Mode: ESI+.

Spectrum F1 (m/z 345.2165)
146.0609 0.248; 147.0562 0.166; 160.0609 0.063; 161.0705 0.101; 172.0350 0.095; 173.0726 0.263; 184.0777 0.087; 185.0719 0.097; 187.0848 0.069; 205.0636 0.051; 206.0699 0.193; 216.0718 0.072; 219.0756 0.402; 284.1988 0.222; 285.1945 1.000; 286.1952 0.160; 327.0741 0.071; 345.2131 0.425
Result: Likely formula C20H28N2O3 ([M+H]+, ion C20H29N2O3+). It comes off at 5.0 min.
Peak assignments: m/z 345.2131 C20H29N2O3+ (precursor); m/z 285.1945 C18H25N2O+; m/z 284.1988 C19H26NO+; m/z 219.0756 C11H11N2O3+; m/z 187.0848 C11H11N2O+; m/z 185.0719 C11H9N2O+; m/z 161.0705 C9H9N2O+; m/z 147.0562 C8H7N2O+; m/z 146.0609 C9H8NO+

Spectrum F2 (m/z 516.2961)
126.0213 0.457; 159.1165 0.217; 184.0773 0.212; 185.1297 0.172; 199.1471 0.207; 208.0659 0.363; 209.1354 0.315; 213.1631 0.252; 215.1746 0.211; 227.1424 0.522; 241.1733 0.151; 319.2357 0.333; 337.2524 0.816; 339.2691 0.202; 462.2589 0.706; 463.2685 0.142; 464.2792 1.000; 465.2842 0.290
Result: Ion formula C26H46NO7S+; adduct and structure open. Likely class: Steroids and steroid derivatives. It comes off at 5.0 min.
Peak assignments: m/z 463.2685 C23H43O7S+; m/z 227.1424 C16H19O+; m/z 213.1631 C16H21+; m/z 209.1354 C13H21S+; m/z 199.1471 C15H19+; m/z 159.1165 C12H15+; m/z 126.0213 C2H8NO3S+

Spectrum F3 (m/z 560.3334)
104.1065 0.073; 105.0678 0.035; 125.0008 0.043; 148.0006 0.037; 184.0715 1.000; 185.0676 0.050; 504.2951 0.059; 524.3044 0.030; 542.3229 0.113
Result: Likely formula C28H50NO8P ([M+H]+, ion C28H51NO8P+). Likely class: Glycerophospholipids. It comes off at 5.1 min.
Peak assignments: m/z 542.3229 C28H49NO7P+; m/z 125.0008 C2H6O4P+; m/z 104.1065 C5H14NO+

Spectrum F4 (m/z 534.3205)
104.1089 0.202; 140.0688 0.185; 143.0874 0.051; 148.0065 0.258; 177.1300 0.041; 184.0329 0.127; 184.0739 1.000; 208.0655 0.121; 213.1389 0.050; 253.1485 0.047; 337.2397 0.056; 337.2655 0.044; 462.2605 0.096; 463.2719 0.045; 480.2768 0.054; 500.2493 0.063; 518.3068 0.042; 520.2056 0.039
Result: Tentative composition C26H49NO8P+. Likely class: Glycerophospholipids. It comes off at 5.1 min.
Peak assignments: m/z 462.2605 C22H41NO7P+; m/z 140.0688 C7H10NO2+

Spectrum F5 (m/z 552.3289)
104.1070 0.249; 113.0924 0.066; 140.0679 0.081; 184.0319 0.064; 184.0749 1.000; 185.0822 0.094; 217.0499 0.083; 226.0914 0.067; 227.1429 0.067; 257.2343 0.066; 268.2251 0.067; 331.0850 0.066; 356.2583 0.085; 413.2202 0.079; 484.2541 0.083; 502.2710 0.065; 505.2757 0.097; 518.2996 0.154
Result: Likely formula C26H50NO9P ([M+H]+, ion C26H51NO9P+). Likely class: Glycerophospholipids. This scan alone may not settle the call. It comes off at 5.1 min.
Peak assignments: m/z 268.2251 C16H30NO2+; m/z 227.1429 C16H19O+; m/z 217.0499 C12H9O4+; m/z 104.1070 C5H14NO+

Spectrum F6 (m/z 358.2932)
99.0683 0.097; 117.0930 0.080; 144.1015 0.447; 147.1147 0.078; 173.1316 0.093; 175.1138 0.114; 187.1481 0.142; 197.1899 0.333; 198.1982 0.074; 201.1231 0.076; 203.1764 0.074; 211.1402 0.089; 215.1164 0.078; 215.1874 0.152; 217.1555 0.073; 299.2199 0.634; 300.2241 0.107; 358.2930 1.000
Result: Tentative composition C20H40NO4+. It comes off at 5.2 min.
Peak assignments: m/z 358.2930 C20H40NO4+ (precursor); m/z 299.2199 C17H31O4+; m/z 197.1899 C13H25O+; m/z 187.1481 C14H19+; m/z 173.1316 C13H17+; m/z 144.1015 C7H14NO2+

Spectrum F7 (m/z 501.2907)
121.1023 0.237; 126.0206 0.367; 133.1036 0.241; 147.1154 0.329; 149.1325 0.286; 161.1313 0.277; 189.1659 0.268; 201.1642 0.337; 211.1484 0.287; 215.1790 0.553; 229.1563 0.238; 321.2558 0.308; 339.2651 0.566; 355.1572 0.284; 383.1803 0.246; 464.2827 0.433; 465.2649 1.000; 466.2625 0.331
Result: Tentative composition C26H45O7S+. This scan alone may not settle the call. It comes off at 5.2 min.
Peak assignments: m/z 465.2649 C26H41O5S+; m/z 355.1572 C18H27O5S+; m/z 339.2651 C24H35O+; m/z 321.2558 C24H33+; m/z 229.1563 C16H21O+; m/z 215.1790 C16H23+; m/z 211.1484 C16H19+; m/z 201.1642 C15H21+; m/z 189.1659 C11H25S+; m/z 161.1313 C12H17+; m/z 149.1325 C11H17+; m/z 147.1154 C11H15+; m/z 133.1036 C7H17S+; m/z 121.1023 C9H13+

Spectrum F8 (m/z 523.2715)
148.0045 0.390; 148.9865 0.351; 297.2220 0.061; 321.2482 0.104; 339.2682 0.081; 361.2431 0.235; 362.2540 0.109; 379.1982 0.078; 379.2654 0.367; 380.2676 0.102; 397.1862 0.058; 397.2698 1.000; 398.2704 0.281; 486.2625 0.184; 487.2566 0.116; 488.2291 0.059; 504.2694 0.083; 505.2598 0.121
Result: Tentative composition C26H44NaO7S+. This ion alone may not settle the call. It comes off at 5.2 min.
Peak assignments: m/z 505.2598 C26H42NaO6S+; m/z 361.2431 C19H37O4S+; m/z 321.2482 C17H37O3S+; m/z 148.9865 C2H6NaO4S+

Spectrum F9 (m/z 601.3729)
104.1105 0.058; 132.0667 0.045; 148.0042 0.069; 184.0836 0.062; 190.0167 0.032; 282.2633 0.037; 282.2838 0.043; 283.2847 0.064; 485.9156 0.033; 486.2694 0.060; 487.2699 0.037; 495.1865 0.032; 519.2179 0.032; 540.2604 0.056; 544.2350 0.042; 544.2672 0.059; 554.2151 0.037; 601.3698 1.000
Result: Tentative composition C33H54NaO8+. This ion alone may not settle the call. It comes off at 5.4 min.

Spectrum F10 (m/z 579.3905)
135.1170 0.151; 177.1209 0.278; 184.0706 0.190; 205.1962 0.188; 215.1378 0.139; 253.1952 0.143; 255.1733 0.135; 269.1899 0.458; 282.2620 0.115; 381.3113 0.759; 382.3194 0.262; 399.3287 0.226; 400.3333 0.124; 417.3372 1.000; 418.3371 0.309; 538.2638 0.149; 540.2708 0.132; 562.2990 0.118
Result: Tentative composition C33H55O8+. It comes off at 5.4 min.
Peak assignments: m/z 417.3372 C27H45O3+; m/z 399.3287 C27H43O2+; m/z 381.3113 C27H41O+; m/z 269.1899 C19H25O+; m/z 255.1733 C18H23O+; m/z 253.1952 C19H25+; m/z 205.1962 C15H25+; m/z 135.1170 C10H15+

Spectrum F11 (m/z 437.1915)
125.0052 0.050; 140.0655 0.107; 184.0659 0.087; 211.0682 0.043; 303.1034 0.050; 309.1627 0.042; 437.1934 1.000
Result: Tentative composition C24H30NaO6+. This scan alone may not settle the call. It comes off at 5.4 min.

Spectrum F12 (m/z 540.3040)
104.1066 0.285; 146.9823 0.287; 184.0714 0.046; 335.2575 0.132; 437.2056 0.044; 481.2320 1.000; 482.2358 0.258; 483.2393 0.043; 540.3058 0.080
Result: Likely formula C26H48NO7P ([M+Na]+, ion C26H48NNaO7P+). Likely class: Glycerophospholipids. It comes off at 5.5 min.
Peak assignments: m/z 540.3058 C26H48NNaO7P+ (precursor); m/z 481.2320 C23H39NaO7P+; m/z 437.2056 C21H35NaO6P+; m/z 104.1066 C5H14NO+

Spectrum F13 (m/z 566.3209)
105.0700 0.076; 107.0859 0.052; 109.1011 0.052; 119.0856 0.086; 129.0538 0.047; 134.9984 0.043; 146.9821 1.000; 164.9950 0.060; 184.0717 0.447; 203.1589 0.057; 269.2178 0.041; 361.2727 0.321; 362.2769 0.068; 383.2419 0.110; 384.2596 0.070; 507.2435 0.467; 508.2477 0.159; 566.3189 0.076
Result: Likely formula C28H50NO7P ([M+Na]+, ion C28H50NNaO7P+). Likely class: Glycerophospholipids. It comes off at 5.7 min.
Peak assignments: m/z 566.3189 C28H50NNaO7P+ (precursor); m/z 507.2435 C25H41NaO7P+; m/z 384.2596 C19H40NNaO3P+; m/z 129.0538 C6H9O3+; m/z 119.0856 C9H11+; m/z 109.1011 C8H13+; m/z 107.0859 C8H11+; m/z 105.0700 C8H9+

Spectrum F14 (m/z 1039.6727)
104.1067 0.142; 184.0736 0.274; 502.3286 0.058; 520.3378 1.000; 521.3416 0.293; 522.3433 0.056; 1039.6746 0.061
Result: Tentative composition C52H101N2O14P2+. Some main peaks are unassigned, so the spectrum may be mixed. It comes off at 5.7 min.

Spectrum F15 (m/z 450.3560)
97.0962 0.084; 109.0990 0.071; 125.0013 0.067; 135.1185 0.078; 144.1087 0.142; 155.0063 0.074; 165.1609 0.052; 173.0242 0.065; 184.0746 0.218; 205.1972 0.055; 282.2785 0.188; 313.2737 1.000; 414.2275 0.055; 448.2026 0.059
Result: Tentative composition C27H48NO4+. It comes off at 5.9 min.
Peak assignments: m/z 313.2737 C19H37O3+; m/z 282.2785 C18H36NO+

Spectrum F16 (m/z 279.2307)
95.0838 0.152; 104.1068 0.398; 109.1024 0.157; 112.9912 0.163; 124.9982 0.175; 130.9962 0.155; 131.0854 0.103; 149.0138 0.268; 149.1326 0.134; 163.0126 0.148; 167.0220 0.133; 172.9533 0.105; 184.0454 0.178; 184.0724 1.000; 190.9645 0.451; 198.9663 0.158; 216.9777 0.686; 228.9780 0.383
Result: Small ions: 149.1326 C11H17+, 109.1024 C8H13+. No confident formula. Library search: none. It comes off at 6.0 min.

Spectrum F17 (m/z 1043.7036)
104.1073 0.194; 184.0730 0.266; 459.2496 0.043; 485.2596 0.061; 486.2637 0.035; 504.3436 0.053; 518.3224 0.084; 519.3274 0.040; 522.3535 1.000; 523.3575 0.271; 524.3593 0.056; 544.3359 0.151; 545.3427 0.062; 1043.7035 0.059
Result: Ion formula C52H105N2O14P2+; adduct and structure open. Some main peaks are unassigned, so the spectrum may be mixed. It comes off at 6.1 min.

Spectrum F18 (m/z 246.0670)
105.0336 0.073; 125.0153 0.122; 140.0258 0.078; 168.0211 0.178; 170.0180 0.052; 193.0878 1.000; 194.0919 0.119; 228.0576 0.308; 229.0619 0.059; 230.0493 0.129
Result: [M+H]+ of C14H12ClNO, probably [5-chloro-2-(methylamino)phenyl]-phenylmethanone, CNc1ccc(Cl)cc1C(=O)c1ccccc1. It comes off at 6.1 min.
Structure candidates for C14H12ClNO [M+H]+, most likely first: [5-chloro-2-(methylamino)phenyl]-phenylmethanone, CNc1ccc(Cl)cc1C(=O)c1ccccc1, p=72%; none of these, p=28%
Peak assignments: m/z 228.0576 C14H11ClN+; m/z 168.0211 C8H7ClNO+; m/z 140.0258 C7H7ClN+; m/z 125.0153 C7H6Cl+ chlorobenzyl; m/z 105.0336 C7H5O+ benzoyl

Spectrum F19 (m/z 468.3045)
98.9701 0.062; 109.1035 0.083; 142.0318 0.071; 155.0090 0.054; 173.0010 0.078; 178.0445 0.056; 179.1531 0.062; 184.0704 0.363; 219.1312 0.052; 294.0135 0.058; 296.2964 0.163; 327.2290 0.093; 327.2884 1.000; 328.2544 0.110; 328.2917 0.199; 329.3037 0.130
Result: Tentative composition C22H47NO7P+. Likely class: Glycerophospholipids. It comes off at 6.1 min.
Peak assignments: m/z 329.3037 C20H41O3+; m/z 327.2884 C20H39O3+; m/z 327.2290 C15H36O5P+; m/z 296.2964 C19H38NO+; m/z 173.0010 C6H6O4P+; m/z 155.0090 C3H8O5P+

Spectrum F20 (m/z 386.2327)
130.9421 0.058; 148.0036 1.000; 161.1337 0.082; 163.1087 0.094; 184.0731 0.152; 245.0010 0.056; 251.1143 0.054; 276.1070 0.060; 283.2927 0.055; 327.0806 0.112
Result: Likely Tau-C16:0, CCCCCCCCCCCCCCCC(=O)NCCS(=O)(=O)O or a close isomer (C18H37NO4S, [M+Na]+). It comes off at 6.2 min.
Structure candidates for C18H37NO4S [M+Na]+, most likely first: Tau-C16:0, CCCCCCCCCCCCCCCC(=O)NCCS(=O)(=O)O, p=48%; none of these, p=52%
Peak assignments: m/z 163.1087 C9H16NaO+; m/z 130.9421 CNaO4S+

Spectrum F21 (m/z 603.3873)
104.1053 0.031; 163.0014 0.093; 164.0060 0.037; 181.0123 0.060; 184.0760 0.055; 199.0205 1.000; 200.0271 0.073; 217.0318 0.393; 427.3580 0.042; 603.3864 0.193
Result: Likely formula C33H56O8 ([M+Na]+, ion C33H56NaO8+). Likely class: Steroids and steroid derivatives. It comes off at 6.2 min.
Peak assignments: m/z 603.3864 C33H56NaO8+ (precursor); m/z 199.0205 C6H8NaO6+; m/z 181.0123 C8H5O5+

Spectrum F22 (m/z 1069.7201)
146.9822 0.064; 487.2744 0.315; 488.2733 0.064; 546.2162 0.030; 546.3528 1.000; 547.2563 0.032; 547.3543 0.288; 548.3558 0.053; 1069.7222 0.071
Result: Ion formula C52H108N2NaO14P2+; adduct and structure open. Some main peaks are unassigned, so the spectrum may be mixed. It comes off at 6.3 min.

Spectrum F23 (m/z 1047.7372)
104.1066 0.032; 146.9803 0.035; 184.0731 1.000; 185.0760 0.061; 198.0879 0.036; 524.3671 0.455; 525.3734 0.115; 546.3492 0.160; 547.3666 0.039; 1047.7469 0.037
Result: Tentative composition C52H109N2O14P2+. Likely class: Glycerophospholipids. It comes off at 6.3 min.

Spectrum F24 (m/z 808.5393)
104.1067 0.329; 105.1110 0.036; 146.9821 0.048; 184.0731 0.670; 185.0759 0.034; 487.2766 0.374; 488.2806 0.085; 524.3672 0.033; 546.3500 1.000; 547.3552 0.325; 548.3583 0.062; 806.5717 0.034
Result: Tentative composition C45H79NO9P+. This scan alone may not settle the call. It comes off at 6.4 min.
Peak assignments: m/z 546.3500 C28H53NO7P+; m/z 146.9821 C4H4O4P+; m/z 104.1067 C5H14NO+

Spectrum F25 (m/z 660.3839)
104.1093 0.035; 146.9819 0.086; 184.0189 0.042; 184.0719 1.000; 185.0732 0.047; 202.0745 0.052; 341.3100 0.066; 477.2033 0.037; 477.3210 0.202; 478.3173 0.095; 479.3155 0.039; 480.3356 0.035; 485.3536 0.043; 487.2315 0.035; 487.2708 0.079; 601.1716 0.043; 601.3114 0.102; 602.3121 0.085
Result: Tentative composition C31H60NNaO10P+. It comes off at 6.5 min.
Peak assignments: m/z 601.3114 C28H51NaO10P+; m/z 146.9819 C2H5NaO4P+

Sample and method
Source given for the study: animalia
MS platform: maXis
Preparation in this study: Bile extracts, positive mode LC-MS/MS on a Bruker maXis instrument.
Material: bile
Method: positive mode LC-MS/MS, maXis
Dataset: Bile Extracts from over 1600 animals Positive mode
